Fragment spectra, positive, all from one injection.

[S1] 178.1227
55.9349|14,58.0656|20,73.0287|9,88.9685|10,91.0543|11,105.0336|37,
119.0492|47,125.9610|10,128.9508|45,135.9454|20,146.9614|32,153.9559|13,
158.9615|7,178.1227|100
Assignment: [M]+ of C11H16NO, probably trimethyl(phenacyl)azanium, C[N+](C)(C)CC(=O)c1ccccc1. Retention time: 0.1 min.

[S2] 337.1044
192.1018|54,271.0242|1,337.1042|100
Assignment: Ion formula C18H18NaO5+; adduct and structure open. This ion alone may not settle the call. Retention time: 0.4 min.

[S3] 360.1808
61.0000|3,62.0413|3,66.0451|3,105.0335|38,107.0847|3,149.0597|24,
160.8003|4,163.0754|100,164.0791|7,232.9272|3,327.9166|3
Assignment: [M+NH4]+ of C20H22O5; best candidate, uncertain: Di(propylene glycol) dibenzoate, CC(COCC(C)OC(=O)c1ccccc1)OC(=O)c1ccccc1. Likely class: Benzene and substituted derivatives. Confidence 0.61. Retention time: 0.4 min.
Possible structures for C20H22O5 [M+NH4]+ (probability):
  Di(propylene glycol) dibenzoate, CC(COCC(C)OC(=O)c1ccccc1)OC(=O)c1ccccc1 61%
  2-(2-benzoyloxypropoxy)propyl benzoate, CC(COC(=O)c1ccccc1)OCC(C)OC(=O)c1ccccc1 14%
  2-(1-benzoyloxypropan-2-yloxy)propyl benzoate, CC(COC(=O)c1ccccc1)OC(C)COC(=O)c1ccccc1 6%
  3-(3-benzoyloxypropoxy)propyl benzoate, O=C(OCCCOCCCOC(=O)c1ccccc1)c1ccccc1 4%
  other 15%
Peak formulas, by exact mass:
  105.0335 = C7H5O+
  149.0597 = C9H9O2+
  163.0754 = C10H11O2+ (loss of C10H15NO3)

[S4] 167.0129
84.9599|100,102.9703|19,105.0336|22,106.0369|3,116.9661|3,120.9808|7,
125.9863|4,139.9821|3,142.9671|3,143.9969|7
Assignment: Reads as inorganic or metal-containing ion. Confidence 0.80. Retention time: 0.1 min.

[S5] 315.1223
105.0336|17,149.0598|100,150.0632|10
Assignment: [M+H]+ of C18H18O5, probably Diethylene glycol dibenzoate, O=C(OCCOCCOC(=O)c1ccccc1)c1ccccc1. Confidence 0.84. Retention time: 0.2 min.
Possible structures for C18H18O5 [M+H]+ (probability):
  Diethylene glycol dibenzoate, O=C(OCCOCCOC(=O)c1ccccc1)c1ccccc1 84%
  other 16%
Peak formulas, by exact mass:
  105.0336 = C7H5O+ benzoyl
  149.0598 = C9H9O2+ (loss of C9H10O3)

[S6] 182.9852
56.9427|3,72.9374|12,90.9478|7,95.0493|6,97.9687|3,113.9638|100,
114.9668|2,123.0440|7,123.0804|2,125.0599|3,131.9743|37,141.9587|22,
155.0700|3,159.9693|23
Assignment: Reads as inorganic or metal-containing ion. Confidence 0.80. Retention time: 0.1 min.

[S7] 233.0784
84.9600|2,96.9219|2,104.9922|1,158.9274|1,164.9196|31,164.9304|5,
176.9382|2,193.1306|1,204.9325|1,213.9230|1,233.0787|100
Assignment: Ion formula C11H14NaO4+; adduct and structure open. This ion alone may not settle the call. Retention time: 0.3 min.

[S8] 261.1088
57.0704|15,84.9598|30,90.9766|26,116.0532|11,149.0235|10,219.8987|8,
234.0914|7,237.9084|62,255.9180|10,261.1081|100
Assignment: Ion formula C13H18NaO4+; adduct and structure open. This ion alone may not settle the call. Retention time: 0.1 min.

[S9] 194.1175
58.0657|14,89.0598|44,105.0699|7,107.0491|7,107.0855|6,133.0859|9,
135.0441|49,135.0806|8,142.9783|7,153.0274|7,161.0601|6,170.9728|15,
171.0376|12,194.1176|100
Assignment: Ion C11H16NO2+, likely [M+H]+ of C11H15NO2; structure open. Confidence 0.85. Retention time: 0.0 min.
Peak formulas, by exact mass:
  58.0657 = C3H8N+ (loss of C8H8O2)
  105.0699 = C8H9+ (loss of C3H7NO2)
  107.0491 = C7H7O+ (loss of C4H9NO)
  107.0855 = C8H11+ (loss of C3H5NO2)
  135.0441 = C8H7O2+ (loss of C3H9N)
  135.0806 = C9H11O+ (loss of C2H5NO)
  194.1176 = C11H16NO2+ precursor

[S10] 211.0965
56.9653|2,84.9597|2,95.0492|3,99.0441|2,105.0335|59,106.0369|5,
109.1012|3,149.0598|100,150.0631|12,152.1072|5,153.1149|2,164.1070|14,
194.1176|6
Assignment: [M+H]+ of C11H14O4; best candidate, uncertain: 2-(2-Hydroxyethoxy)ethyl benzoate, O=C(OCCOCCO)c1ccccc1. Likely class: Benzene and substituted derivatives. Confidence 0.61. Retention time: 0.4 min.
Possible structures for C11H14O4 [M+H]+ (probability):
  2-(2-Hydroxyethoxy)ethyl benzoate, O=C(OCCOCCO)c1ccccc1 61%
  other 39%
Peak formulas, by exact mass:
  105.0335 = C7H5O+ (loss of C4H10O3)
  149.0598 = C9H9O2+ (loss of C2H6O2)

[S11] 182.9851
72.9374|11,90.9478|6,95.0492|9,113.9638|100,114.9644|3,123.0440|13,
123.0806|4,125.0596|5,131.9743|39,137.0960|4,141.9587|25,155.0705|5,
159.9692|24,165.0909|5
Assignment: Reads as inorganic or metal-containing ion. Confidence 0.80. Retention time: 0.2 min.

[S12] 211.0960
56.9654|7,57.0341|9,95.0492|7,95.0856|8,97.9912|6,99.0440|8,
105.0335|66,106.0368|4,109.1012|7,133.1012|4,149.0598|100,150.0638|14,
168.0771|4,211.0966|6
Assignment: [M+H]+ of C11H14O4; best candidate, uncertain: 2-(2-Hydroxyethoxy)ethyl benzoate, O=C(OCCOCCO)c1ccccc1. Likely class: Benzene and substituted derivatives. A better scan would help confirm this. Confidence 0.51. Retention time: 0.1 min.
Possible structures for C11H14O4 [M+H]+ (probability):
  2-(2-Hydroxyethoxy)ethyl benzoate, O=C(OCCOCCO)c1ccccc1 51%
  other 49%
Peak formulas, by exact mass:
  57.0341 = C3H5O+ (loss of C8H10O3)
  95.0492 = C6H7O+ (loss of C5H8O3)
  95.0856 = C7H11+ (loss of C4H4O4)
  99.0440 = C5H7O2+ (loss of C6H8O2)
  105.0335 = C7H5O+ (loss of C4H10O3)
  109.1012 = C8H13+ (loss of C3H2O4)
  149.0598 = C9H9O2+ (loss of C2H6O2)
  211.0966 = C11H15O4+ precursor

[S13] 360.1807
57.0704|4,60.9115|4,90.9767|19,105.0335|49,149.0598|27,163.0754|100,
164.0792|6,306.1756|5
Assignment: [M+NH4]+ of C20H22O5; best candidate, uncertain: Di(propylene glycol) dibenzoate, CC(COCC(C)OC(=O)c1ccccc1)OC(=O)c1ccccc1. Likely class: Benzene and substituted derivatives. Confidence 0.61. Retention time: 0.2 min.
Possible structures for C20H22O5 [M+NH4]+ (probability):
  Di(propylene glycol) dibenzoate, CC(COCC(C)OC(=O)c1ccccc1)OC(=O)c1ccccc1 61%
  2-(2-benzoyloxypropoxy)propyl benzoate, CC(COC(=O)c1ccccc1)OCC(C)OC(=O)c1ccccc1 14%
  2-(1-benzoyloxypropan-2-yloxy)propyl benzoate, CC(COC(=O)c1ccccc1)OC(C)COC(=O)c1ccccc1 6%
  3-(3-benzoyloxypropoxy)propyl benzoate, O=C(OCCCOCCCOC(=O)c1ccccc1)c1ccccc1 4%
  other 15%
Peak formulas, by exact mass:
  105.0335 = C7H5O+
  149.0598 = C9H9O2+
  163.0754 = C10H11O2+ (loss of C10H15NO3)

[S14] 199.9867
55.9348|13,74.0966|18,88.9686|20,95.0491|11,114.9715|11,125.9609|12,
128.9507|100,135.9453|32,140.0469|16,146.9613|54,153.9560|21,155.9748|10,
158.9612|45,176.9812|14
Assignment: Reads as inorganic or metal-containing ion. Confidence 0.80. Retention time: 0.1 min.

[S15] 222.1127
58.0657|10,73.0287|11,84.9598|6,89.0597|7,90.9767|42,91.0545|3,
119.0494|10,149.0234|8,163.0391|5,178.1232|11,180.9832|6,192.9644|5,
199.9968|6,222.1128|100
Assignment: Ion formula probably C12H16NO3+. Retention time: 0.3 min.

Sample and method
Sample origin: Homo sapiens
MS platform: Q Exactive
Method: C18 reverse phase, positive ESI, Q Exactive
Extract: ethanol-water (9:1)
Tags: SEED, untargeted metabolomics, fecal
